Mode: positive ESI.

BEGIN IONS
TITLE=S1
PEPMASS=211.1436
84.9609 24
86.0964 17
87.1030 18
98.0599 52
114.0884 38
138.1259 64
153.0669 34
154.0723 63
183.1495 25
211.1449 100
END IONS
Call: Tentatively Cyclo(proline-leucine), CC(C)CC1NC(=O)C2CCCN2C1=O or a related isomer (C11H18N2O2, [M+H]+). Observed at 150 s.

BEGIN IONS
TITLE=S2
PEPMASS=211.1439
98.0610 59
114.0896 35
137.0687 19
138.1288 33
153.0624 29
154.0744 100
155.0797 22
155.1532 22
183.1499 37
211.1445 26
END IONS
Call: Tentatively Cyclo(proline-leucine), CC(C)CC1NC(=O)C2CCCN2C1=O or a related isomer (C11H18N2O2, [M+H]+). Observed at 182 s.

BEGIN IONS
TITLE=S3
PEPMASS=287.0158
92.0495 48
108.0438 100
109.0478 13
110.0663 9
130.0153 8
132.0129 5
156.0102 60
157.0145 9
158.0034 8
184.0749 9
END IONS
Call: Tentative formulas, best first: C10H11N2O4S2+ (73% of fragment height). Observed at 192 s.

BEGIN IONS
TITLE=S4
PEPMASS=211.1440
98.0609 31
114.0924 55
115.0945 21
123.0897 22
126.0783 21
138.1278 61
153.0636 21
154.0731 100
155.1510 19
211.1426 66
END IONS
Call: Tentative composition C11H19N2O2+. Observed at 214 s.

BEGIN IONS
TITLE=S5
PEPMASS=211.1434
98.0599 100 C5H8NO+
114.0909 42 C6H12NO+
138.1271 71 C9H16N+
154.0730 67
155.0750 23
155.1500 22
183.1496 26 C10H19N2O+
184.1548 25
194.1147 23
211.1436 30 precursor
END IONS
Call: Tentatively Cyclo(proline-leucine), CC(C)CC1NC(=O)C2CCCN2C1=O or a related isomer (C11H18N2O2, [M+H]+). Confidence 0.58. Observed at 277 s.
Possible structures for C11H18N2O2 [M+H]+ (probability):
Cyclo(proline-leucine), CC(C)CC1NC(=O)C2CCCN2C1=O: 0.58
other: 0.42

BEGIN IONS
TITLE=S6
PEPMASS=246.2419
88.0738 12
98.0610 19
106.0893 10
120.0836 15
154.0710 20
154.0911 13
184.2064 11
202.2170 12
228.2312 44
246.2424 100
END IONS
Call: Tentative composition C14H32NO2+. Observed at 277 s.

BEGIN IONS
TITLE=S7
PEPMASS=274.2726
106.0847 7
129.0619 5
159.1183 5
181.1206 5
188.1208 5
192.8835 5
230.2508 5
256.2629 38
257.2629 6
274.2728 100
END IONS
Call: Tentative composition C16H36NO2+. Observed at 317 s.

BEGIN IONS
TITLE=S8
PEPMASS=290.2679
79.0547 13 C6H7+
115.9590 20
144.9365 13
145.0658 12
145.0993 13
227.9522 16
242.2455 100 C15H32NO+
243.2505 19
272.2579 12 C16H34NO2+
290.2666 61 precursor
END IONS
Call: Tentative composition C16H36NO3+. Confidence 0.59. Observed at 325 s.

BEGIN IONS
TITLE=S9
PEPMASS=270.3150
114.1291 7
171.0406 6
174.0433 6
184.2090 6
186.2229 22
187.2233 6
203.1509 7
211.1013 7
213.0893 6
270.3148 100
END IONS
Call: Tentative composition C18H40N+. Observed at 373 s.

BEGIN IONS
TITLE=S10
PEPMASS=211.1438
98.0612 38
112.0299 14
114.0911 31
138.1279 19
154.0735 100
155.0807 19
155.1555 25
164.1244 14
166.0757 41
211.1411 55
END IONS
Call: Tentative formulas, best first: C11H19N2O2+ (69% of fragment height). Neutral losses: C4H8 to 155.0807. Small ions: 155.1555 C9H19N2+. Observed at 406 s.

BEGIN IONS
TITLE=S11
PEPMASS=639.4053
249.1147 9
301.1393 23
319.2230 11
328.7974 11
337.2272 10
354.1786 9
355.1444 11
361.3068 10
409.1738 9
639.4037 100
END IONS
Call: Tentative composition C33H60NaO10+. Another ion of the same compound would help confirm this. Observed at 429 s.

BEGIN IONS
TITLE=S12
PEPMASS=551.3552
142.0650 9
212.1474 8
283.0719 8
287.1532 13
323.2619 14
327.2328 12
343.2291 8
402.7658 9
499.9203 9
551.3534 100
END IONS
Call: Tentative composition C29H52NaO8+. Another ion of the same compound would help confirm this. Observed at 431 s.

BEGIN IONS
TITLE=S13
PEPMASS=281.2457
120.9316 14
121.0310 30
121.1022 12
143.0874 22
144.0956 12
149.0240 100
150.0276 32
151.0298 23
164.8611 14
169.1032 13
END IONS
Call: Tentative composition C18H33O2+. A better scan would help confirm this. Some main peaks are unassigned, so the spectrum may be mixed. Observed at 449 s.

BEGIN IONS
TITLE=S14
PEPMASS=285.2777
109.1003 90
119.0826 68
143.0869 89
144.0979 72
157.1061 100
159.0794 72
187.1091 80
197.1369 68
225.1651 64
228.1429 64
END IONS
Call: Tentative composition C18H37O2+. A better scan would help confirm this. Some main peaks are unassigned, so the spectrum may be mixed. Observed at 467 s.

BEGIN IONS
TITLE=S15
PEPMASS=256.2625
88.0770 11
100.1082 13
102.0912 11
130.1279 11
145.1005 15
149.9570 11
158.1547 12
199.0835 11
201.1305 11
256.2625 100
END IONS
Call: Tentative composition C16H34NO+. A better scan would help confirm this. Observed at 480 s.

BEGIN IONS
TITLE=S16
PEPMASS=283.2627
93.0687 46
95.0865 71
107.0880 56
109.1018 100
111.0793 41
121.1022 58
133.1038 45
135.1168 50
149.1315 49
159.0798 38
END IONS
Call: Composition C18H35O2+; not identified further. Some main peaks are unassigned, so the spectrum may be mixed. Observed at 484 s.

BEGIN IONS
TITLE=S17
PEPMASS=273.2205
95.0854 21 C7H11+
97.0644 23 C6H9O+
109.0987 25
145.1020 22 C11H13+
188.1213 24
201.1660 38 C15H21+
215.1403 24
258.1969 59
259.2024 29
273.2194 100 precursor
END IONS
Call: Tentative composition C19H29O+. Confidence 0.86. Observed at 491 s.

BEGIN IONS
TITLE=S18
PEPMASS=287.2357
93.0699 30 C7H9+
105.0681 25 C8H9+
107.0836 35
109.1021 25 C8H13+
119.0856 31 C9H11+
157.1005 25 C12H13+
159.1175 23 C12H15+
175.1472 25 C13H19+
213.1636 28 C16H21+
287.2339 100 precursor
END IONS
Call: Composition C20H31O+; not identified further. Confidence 1.00. Observed at 516 s.

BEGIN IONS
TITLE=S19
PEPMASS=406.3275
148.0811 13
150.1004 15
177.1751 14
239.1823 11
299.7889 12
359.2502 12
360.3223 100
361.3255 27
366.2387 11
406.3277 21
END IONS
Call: Tentative composition C25H44NO3+. A better scan would help confirm this. Some main peaks are unassigned, so the spectrum may be mixed. Observed at 523 s.

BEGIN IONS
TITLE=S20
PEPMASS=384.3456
97.1021 40 C7H13+
109.1008 42 C8H13+
114.0901 42 C6H12NO+
121.1023 40 C9H13+
125.0942 34
149.1330 46 C11H17+
303.3049 51 C22H39+
321.3142 40 C22H41O+
338.3395 100 C22H44NO+
382.4376 51
END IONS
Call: Ion C23H46NO3+, likely [M+H]+ of C23H45NO3; structure open. Confidence 0.82. Observed at 525 s.
Possible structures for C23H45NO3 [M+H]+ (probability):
23-amino-23-oxotricosanoic acid, NC(=O)CCCCCCCCCCCCCCCCCCCCCC(=O)O: 0.21
other: 0.79

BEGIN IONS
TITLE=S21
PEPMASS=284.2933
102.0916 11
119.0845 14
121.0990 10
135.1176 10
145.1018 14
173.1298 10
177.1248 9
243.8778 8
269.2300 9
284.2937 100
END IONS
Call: Tentative composition C18H38NO+. A better scan would help confirm this. Observed at 526 s.

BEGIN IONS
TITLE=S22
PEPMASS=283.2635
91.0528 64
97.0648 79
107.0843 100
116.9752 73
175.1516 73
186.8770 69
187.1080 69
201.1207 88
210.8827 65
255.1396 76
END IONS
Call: Tentative composition C18H35O2+. Some main peaks are unassigned, so the spectrum may be mixed. Observed at 535 s.

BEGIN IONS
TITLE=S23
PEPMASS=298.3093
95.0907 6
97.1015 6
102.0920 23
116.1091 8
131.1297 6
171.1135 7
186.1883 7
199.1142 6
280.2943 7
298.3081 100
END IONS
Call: Tentative composition C19H40NO+. Observed at 540 s.

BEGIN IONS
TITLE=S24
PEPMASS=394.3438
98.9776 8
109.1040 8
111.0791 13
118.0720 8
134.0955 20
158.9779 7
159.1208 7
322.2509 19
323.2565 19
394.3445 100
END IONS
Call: Tentative composition C28H44N+. A better scan would help confirm this. Observed at 546 s.

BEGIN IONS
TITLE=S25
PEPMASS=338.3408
95.0860 62 C7H11+
97.0997 79 C7H13+
100.0749 70 C5H10NO+
107.0847 58 C8H11+
114.0919 57 C6H12NO+
121.1021 100 C9H13+
135.1163 56 C10H15+
149.1325 77 C11H17+
321.3123 62 C22H41O+
338.3411 79 precursor
END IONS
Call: Ion C22H44NO+, likely [M+H]+ of C22H43NO; structure open. Class: Fatty Acyls. Confidence 0.96. Observed at 572 s.

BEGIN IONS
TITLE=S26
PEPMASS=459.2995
95.0474 18
99.0388 9
235.0512 93
236.0583 14
291.1120 100 C16H16N2NaO2+
292.2580 11
347.1740 92 C20H24N2NaO2+
348.1795 23
349.1793 11
403.2379 12 C24H32N2NaO2+
END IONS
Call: Tentatively Bialamicol, C=CCc1cc(-c2cc(CC=C)c(O)c(CN(CC)CC)c2)cc(CN(CC)CC)c1O (C28H40N2O2, [M+Na]+). Class: Benzene and substituted derivatives. Confidence 0.58. Observed at 573 s.
Possible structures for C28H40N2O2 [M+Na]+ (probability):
Bialamicol, C=CCc1cc(-c2cc(CC=C)c(O)c(CN(CC)CC)c2)cc(CN(CC)CC)c1O: 0.58
other: 0.42

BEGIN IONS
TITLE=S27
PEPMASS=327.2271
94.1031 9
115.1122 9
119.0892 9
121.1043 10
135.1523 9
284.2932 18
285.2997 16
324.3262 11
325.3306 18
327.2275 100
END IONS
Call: Tentative composition C20H32NaO2+. Another ion of the same compound would help confirm this. Observed at 573 s.

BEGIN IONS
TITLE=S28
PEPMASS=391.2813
83.0902 7
121.0269 7 C7H5O2+
134.0952 40
149.0235 100 C8H5O3+
150.0233 19
251.1663 8 C15H23O3+
281.0717 7
322.2501 37
323.2549 21 C20H35O3+
389.3372 10
END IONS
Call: Ion C24H39O4+, likely [M+H]+ of C24H38O4; structure open. A better scan would help confirm this. Confidence 0.83. Observed at 575 s.

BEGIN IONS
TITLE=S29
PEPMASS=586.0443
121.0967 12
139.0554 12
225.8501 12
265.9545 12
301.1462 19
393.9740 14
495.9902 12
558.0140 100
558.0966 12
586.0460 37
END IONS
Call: Tentative formulas, best first: C15H23N3NaO16P2+ (78% of fragment height). Top candidate: [M+Na]+ of C15H23N3O16P2. If C15H23N3NaO16P2+: main product ions: 558.0140 C13H19N3NaO16P2+, 121.0967 C4H13N2O2+. Neutral losses: C2H4 to 558.0140. Observed at 590 s.

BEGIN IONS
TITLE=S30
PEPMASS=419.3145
109.1205 13
135.1269 10
149.0235 100 C8H5O3+
169.0083 11
183.1430 10
309.1844 11
365.2406 11
417.3181 14
417.3670 16
419.3120 16 precursor
END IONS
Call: Tentative composition C26H43O4+. Class: Benzene and substituted derivatives. Confidence 0.59. Observed at 591 s.

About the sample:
MS platform: maXis
Run type: blank
Study: Cave Bacteria Metabolic Profiling
Tags: Cave Bacteria
Repository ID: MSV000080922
